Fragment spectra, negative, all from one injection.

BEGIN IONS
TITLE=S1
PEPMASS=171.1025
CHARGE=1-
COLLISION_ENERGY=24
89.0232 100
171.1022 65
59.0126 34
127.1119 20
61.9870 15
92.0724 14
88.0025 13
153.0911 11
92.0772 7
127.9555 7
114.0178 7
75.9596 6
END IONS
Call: Tentative composition C9H15O3-. This scan alone may not settle the call. The spectrum may be mixed. Eluted at 15.3 min.
Peaks:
  171.1022 C9H15O3- precursor
  153.0911 C9H13O2-
  127.1119 C8H15O-
  89.0232 C3H5O3-
  59.0126 C2H3O2-

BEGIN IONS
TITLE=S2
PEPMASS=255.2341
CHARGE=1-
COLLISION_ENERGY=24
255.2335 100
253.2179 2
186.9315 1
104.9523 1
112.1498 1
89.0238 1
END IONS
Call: Tentative composition C16H31O2-. Eluted at 15.3 min.

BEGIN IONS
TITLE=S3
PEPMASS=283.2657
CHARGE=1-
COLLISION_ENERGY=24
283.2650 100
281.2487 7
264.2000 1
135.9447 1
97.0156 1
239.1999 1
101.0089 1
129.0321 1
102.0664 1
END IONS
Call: Ion C18H35O2-, likely [M-H]- of C18H36O2; structure open. Eluted at 15.3 min.

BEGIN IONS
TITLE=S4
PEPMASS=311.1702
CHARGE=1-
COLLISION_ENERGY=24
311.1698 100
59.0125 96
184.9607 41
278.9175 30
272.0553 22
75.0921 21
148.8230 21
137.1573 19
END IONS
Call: Tentative composition C17H27O3S-. This scan alone may not settle the call. Eluted at 15.3 min.

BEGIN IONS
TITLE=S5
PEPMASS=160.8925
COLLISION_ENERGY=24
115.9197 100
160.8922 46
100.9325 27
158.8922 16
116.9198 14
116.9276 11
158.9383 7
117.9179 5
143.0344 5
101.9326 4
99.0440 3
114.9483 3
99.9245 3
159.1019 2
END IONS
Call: Reads as inorganic or metal-containing ion. The spectrum may be mixed. Eluted at 15.4 min.

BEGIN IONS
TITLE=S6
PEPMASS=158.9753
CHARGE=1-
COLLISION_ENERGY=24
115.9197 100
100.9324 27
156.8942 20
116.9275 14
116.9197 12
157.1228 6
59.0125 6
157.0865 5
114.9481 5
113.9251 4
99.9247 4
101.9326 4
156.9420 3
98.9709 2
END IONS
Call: Reads as inorganic or metal-containing ion. The spectrum may be mixed. Eluted at 15.4 min.

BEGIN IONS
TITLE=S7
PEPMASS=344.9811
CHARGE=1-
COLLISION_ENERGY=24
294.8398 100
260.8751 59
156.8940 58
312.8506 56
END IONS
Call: Reads as inorganic or metal-containing ion. Eluted at 15.4 min.

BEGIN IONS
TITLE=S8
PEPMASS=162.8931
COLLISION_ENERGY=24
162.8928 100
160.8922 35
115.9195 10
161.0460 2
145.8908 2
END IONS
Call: Reads as inorganic or metal-containing ion. Eluted at 15.4 min.

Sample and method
Organism: Homo sapiens
Instrument: Thermo Q Exactive Orbitrap
Run details: material: cultured cells; strain: K562; genotype: IFITM3 overexpression; chromatography: Reversed phase; ACQUITY UPLC HSS T3 (150 x 2.1mm,1.8um); group: K562 Oe-IFITM3
Title: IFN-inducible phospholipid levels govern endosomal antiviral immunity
